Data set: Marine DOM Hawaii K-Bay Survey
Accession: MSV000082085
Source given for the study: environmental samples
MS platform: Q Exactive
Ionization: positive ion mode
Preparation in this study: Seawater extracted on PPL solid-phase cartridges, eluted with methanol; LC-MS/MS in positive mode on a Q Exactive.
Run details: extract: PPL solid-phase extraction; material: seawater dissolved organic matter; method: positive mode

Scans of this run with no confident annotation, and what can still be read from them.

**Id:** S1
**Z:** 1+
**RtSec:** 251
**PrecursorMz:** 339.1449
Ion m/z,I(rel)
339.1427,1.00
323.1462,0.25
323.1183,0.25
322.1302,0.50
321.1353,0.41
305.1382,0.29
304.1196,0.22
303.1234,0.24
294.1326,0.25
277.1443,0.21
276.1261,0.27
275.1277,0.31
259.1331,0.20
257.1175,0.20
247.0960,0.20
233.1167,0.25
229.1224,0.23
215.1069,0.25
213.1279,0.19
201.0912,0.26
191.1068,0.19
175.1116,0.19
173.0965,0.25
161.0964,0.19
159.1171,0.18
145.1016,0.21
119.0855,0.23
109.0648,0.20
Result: C17H23O7+; most likely C17H22O7 as [M+H]+. No structure assigned. Confidence 0.92.
Annotated peaks: 339.1427 = precursor; 321.1353 = C17H21O6+ (H2O lost); 303.1234 = C17H19O5+ (2 H2O lost); 277.1443 = C16H21O4+ (CH2O3 lost); 275.1277 = C16H19O4+ (CH2O2 + H2O lost); 259.1331 = C16H19O3+ (CH4O4 lost); 257.1175 = C16H17O3+ (CH6O4 lost); 247.0960 = C14H15O4+ (C3H8O3 lost); 233.1167 = C14H17O3+; 229.1224 = C15H17O2+; 215.1069 = C14H15O2+; 213.1279 = C15H17O+; 201.0912 = C13H13O2+; 191.1068 = C12H15O2+; 175.1116 = C12H15O+; 173.0965 = C12H13O+; 161.0964 = C11H13O+; 159.1171 = C12H15+; 145.1016 = C11H13+; 119.0855 = C9H11+; 109.0648 = C7H9O+

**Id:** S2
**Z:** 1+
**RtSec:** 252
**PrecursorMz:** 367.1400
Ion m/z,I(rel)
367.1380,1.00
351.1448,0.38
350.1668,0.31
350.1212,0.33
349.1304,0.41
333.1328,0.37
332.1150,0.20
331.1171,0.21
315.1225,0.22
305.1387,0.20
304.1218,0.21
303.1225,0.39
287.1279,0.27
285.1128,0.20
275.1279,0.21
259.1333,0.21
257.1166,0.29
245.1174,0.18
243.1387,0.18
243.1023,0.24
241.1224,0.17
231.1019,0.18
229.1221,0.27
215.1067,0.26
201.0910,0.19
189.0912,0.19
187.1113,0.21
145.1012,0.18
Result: Likely metal adduct ion. Confidence 0.66.

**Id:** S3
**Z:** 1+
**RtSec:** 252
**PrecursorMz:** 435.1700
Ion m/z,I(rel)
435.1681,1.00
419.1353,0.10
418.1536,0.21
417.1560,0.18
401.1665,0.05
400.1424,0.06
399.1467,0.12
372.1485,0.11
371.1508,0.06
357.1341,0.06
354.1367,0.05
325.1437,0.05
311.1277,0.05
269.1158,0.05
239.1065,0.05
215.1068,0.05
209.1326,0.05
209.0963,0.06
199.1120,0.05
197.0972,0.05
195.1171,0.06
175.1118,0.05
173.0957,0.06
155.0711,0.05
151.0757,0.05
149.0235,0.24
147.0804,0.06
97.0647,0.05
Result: Fragments with one fitting formula: 155.0711 C8H11O3+. No confident formula. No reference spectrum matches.

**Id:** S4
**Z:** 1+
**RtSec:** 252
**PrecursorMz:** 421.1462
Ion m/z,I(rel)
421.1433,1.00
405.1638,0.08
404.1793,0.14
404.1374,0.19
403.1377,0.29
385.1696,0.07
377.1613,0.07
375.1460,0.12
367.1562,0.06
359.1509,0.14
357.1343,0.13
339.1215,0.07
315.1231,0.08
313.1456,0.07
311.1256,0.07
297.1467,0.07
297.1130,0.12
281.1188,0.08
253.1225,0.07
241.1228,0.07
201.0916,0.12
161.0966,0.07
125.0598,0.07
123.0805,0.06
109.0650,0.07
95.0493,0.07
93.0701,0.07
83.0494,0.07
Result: Mass differences fit H2O to 403.1377, HCl to 385.1696. Fragments with one fitting formula: 93.0701 C7H9+. No confident formula. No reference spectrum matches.

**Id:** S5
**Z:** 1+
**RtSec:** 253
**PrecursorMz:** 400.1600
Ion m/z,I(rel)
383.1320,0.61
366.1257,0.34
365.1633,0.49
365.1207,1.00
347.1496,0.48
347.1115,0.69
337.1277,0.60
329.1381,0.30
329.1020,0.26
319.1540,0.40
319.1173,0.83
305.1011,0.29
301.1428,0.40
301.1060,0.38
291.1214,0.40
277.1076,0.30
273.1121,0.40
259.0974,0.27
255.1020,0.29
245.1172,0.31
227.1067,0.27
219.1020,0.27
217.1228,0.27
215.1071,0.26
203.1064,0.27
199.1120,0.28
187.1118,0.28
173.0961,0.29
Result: C18H26NO9+; most likely C18H22O9 as [M+NH4]+. No structure assigned. Confidence 0.95.
Annotated peaks: 383.1320 = C18H23O9+ (NH3 lost); 347.1115 = C18H19O7+ (2 H2O + NH3 lost); 337.1277 = C17H21O7+ (CH5NO2 lost); 329.1020 = C18H17O6+ (H9NO3 lost); 319.1173 = C17H19O6+ (CH7NO3 lost); 305.1011 = C16H17O6+ (C2H9NO3 lost); 301.1060 = C17H17O5+ (CH9NO4 lost); 291.1214 = C16H19O5+; 277.1076 = C15H17O5+; 273.1121 = C16H17O4+; 259.0974 = C15H15O4+; 255.1020 = C16H15O3+; 245.1172 = C15H17O3+; 227.1067 = C15H15O2+; 219.1020 = C13H15O3+; 217.1228 = C14H17O2+; 215.1071 = C14H15O2+; 203.1064 = C13H15O2+; 199.1120 = C14H15O+; 187.1118 = C13H15O+; 173.0961 = C12H13O+

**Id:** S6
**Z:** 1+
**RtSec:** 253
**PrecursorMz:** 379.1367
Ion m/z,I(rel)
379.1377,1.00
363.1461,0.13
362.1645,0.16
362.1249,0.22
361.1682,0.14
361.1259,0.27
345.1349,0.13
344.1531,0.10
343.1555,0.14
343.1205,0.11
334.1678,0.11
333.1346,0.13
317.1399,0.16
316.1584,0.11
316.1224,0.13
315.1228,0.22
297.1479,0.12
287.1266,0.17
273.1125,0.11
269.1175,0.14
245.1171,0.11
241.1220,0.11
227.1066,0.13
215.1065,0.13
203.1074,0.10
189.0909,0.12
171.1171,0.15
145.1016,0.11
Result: C19H23O8+; most likely C19H22O8 as [M+H]+. No structure assigned. This scan alone may not settle the call. Confidence 0.72.
Annotated peaks: 379.1377 = precursor; 361.1259 = C19H21O7+ (H2O lost); 333.1346 = C18H21O6+ (CH2O2 lost); 317.1399 = C18H21O5+ (CH2O3 lost); 315.1228 = C18H19O5+ (CH2O2 + H2O lost); 287.1266 = C17H19O4+ (C2H4O4 lost); 273.1125 = C16H17O4+; 269.1175 = C17H17O3+; 245.1171 = C15H17O3+; 241.1220 = C16H17O2+; 227.1066 = C15H15O2+; 215.1065 = C14H15O2+; 203.1074 = C13H15O2+; 189.0909 = C12H13O2+; 171.1171 = C13H15+; 145.1016 = C11H13+

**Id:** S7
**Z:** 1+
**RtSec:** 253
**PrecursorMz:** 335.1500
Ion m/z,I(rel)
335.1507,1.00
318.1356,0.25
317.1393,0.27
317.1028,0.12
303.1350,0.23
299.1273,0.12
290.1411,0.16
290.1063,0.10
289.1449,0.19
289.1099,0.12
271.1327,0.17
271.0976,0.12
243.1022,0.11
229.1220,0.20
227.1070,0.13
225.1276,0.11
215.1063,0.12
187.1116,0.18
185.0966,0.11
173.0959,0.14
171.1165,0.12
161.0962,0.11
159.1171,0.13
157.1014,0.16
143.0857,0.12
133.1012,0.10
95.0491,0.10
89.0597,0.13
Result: C18H23O6+; most likely C18H22O6 as [M+H]+. No structure assigned. Confidence 0.71.
Annotated peaks: 335.1507 = precursor; 317.1393 = C18H21O5+ (H2O lost); 299.1273 = C18H19O4+ (2 H2O lost); 289.1449 = C17H21O4+ (CH2O2 lost); 271.1327 = C17H19O3+ (CH2O2 + H2O lost); 271.0976 = C16H15O4+ (C2H8O2 lost); 243.1022 = C15H15O3+ (C3H8O3 lost); 229.1220 = C15H17O2+; 227.1070 = C15H15O2+; 225.1276 = C16H17O+; 215.1063 = C14H15O2+; 187.1116 = C13H15O+; 185.0966 = C13H13O+; 173.0959 = C12H13O+; 171.1165 = C13H15+; 161.0962 = C11H13O+; 159.1171 = C12H15+; 157.1014 = C12H13+; 143.0857 = C11H11+; 133.1012 = C10H13+; 95.0491 = C6H7O+; 89.0597 = C4H9O2+

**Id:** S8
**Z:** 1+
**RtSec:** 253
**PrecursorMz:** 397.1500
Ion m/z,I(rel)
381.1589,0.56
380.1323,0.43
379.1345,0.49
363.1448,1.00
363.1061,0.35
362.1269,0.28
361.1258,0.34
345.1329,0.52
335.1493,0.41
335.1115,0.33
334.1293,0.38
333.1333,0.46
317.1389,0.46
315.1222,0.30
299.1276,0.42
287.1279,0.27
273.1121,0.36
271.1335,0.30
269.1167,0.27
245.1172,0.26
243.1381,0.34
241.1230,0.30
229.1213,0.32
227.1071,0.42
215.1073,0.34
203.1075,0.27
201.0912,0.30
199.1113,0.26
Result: Likely metal adduct ion. Confidence 0.77.

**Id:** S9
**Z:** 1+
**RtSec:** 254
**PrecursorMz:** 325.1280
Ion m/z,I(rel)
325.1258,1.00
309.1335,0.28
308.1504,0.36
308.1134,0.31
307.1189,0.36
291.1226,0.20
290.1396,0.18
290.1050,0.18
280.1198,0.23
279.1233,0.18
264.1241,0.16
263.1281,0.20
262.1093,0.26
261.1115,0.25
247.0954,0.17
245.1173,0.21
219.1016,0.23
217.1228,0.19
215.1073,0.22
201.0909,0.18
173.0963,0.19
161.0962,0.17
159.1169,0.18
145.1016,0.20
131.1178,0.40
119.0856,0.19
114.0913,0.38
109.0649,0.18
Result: Likely metal adduct ion. Confidence 0.58.

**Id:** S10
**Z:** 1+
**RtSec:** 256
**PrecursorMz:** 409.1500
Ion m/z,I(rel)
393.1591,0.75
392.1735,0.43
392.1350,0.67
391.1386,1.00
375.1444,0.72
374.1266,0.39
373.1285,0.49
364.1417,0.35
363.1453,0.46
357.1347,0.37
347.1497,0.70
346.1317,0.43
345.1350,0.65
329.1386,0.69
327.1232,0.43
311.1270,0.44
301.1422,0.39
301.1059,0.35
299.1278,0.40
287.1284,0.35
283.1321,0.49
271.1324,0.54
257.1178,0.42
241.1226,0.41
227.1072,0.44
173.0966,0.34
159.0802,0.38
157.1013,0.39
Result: Mass differences fit H2O to 391.1386, 2 H2O to 373.1285, CH2O2 to 363.1453, CH2O2 + H2O to 345.1350. Fragments with one fitting formula: 157.1013 C12H13+. No confident formula. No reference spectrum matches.

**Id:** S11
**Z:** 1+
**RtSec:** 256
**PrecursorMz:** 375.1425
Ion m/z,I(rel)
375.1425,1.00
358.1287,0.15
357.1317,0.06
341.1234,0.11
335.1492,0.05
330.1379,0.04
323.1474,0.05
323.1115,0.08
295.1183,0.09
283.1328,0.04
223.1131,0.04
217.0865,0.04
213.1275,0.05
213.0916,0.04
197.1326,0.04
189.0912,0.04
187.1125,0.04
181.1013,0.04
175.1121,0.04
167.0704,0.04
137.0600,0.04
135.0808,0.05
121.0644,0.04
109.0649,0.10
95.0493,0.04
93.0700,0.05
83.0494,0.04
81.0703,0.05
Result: Best ion formula, uncertain: C20H23O7+. This scan alone may not settle the call. Confidence 0.87.
Annotated peaks: 375.1425 = precursor; 357.1317 = C20H21O6+ (H2O lost); 323.1115 = C16H19O7+ (C4H4 lost); 295.1183 = C15H19O6+ (C5H4O lost); 283.1328 = C18H19O3+ (C2H4O4 lost); 223.1131 = C16H15O+; 217.0865 = C13H13O3+; 213.1275 = C15H17O+; 213.0916 = C14H13O2+; 197.1326 = C15H17+; 189.0912 = C12H13O2+; 187.1125 = C13H15O+; 181.1013 = C14H13+; 175.1121 = C12H15O+; 167.0704 = C9H11O3+; 137.0600 = C8H9O2+; 135.0808 = C9H11O+; 121.0644 = C8H9O+; 109.0649 = C7H9O+; 95.0493 = C6H7O+; 93.0700 = C7H9+; 83.0494 = C5H7O+; 81.0703 = C6H9+
Chance of each structure for C20H22O7 [M+H]+: Saudin, CC1C(=O)OC23CCC4(C)C(=O)OCC45OC(c4ccoc4)(CC1C25C)O3 10%; not listed 90%

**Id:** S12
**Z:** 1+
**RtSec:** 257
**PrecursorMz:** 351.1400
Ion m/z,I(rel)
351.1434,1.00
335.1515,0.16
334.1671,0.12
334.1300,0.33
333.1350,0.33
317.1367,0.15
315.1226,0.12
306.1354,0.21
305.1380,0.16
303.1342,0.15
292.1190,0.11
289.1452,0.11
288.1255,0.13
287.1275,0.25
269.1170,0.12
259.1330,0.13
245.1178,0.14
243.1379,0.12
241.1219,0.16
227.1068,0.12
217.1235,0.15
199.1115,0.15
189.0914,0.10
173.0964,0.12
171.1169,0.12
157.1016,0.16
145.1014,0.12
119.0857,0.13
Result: Fragments with one fitting formula: 171.1169 C13H15+, 157.1016 C12H13+, 145.1014 C11H13+, 119.0857 C9H11+. No confident formula. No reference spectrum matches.

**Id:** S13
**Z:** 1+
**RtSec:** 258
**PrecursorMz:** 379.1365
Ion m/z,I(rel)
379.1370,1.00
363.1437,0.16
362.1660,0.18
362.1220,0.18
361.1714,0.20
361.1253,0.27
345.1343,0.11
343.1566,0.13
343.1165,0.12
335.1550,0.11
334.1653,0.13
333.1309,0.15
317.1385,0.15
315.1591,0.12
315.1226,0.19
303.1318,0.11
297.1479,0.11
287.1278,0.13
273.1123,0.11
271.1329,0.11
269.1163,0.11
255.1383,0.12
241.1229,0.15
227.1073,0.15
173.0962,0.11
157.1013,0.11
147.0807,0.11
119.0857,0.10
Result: Reads as calcium adduct ion (CaC14H29NO6S+). Confidence 0.63.

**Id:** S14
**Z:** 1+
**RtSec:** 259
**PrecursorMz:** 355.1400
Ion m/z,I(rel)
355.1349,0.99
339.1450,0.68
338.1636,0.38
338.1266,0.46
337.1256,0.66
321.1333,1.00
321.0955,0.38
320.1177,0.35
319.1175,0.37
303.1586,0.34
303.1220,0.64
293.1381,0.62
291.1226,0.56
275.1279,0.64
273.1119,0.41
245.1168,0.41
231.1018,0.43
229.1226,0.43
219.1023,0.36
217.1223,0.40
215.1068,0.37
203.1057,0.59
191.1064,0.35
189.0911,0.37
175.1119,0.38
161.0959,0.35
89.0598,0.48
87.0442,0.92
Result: Likely metal adduct ion. Confidence 0.67.

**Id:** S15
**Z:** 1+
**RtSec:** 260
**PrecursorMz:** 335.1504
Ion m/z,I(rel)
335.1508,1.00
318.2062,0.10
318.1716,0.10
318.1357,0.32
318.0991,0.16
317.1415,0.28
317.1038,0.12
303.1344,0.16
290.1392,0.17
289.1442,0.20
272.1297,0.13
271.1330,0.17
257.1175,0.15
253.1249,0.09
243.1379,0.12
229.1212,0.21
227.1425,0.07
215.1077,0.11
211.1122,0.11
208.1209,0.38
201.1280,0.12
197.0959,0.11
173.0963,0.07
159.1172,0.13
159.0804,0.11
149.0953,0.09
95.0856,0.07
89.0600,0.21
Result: Reads as calcium adduct ion (CaC15H25N3O3+). Confidence 0.58.
